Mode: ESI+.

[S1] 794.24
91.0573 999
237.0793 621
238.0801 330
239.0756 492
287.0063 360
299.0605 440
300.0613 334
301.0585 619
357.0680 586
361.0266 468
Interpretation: Unknown. Observed at 735 s.

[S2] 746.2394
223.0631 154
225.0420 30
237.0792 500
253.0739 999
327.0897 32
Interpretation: Unassigned. Observed at 744 s.

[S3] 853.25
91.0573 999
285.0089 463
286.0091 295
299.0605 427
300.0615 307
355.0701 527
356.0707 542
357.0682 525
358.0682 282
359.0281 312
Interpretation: No confident match or formula. Observed at 748 s.

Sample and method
Source given for the study: environmental samples
MS platform: Q Exactive
Preparation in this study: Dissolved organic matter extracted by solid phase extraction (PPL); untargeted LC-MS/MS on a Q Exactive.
Setting: coral reef incubation experiment
Material: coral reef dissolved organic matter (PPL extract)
Extract: solid phase extraction PPL
Project: Coral reef DOM - REACTOME Hawaii 2017
Repository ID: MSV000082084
